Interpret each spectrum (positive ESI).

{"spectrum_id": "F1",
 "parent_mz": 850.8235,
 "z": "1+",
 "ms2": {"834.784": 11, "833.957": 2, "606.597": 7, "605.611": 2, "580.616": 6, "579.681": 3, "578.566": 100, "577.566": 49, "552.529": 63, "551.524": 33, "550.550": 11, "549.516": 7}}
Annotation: Tentative composition C54H108NO5+. A better scan would help confirm this. It comes off at 4358 s.

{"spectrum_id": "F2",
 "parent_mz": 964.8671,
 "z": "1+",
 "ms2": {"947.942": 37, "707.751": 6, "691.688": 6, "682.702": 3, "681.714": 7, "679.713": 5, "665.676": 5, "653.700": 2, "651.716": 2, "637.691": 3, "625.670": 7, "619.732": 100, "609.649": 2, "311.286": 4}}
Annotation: Tentative composition C63H114NO5+. A better scan would help confirm this. It comes off at 4359 s.

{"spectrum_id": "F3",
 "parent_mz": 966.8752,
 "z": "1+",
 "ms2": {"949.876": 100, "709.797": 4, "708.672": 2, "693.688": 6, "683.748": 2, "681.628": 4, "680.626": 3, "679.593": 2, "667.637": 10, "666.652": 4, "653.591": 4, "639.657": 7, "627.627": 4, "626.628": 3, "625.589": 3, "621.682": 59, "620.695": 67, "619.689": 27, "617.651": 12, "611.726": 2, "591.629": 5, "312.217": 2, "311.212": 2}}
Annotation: Tentative composition C63H114NO5+. The selected precursor is its M+2 isotope peak. It comes off at 4363 s.

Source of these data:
Species: Homo sapiens
MS platform: LTQ Orbitrap Velos
Study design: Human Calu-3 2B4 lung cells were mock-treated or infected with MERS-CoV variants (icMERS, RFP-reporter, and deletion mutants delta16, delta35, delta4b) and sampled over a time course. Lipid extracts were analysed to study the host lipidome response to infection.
Material: Calu-3 2B4 cells
Time: 3 hours
Method: lipidomics, positive mode
Treatment: MERS-CoV delta35 mutant infection
Data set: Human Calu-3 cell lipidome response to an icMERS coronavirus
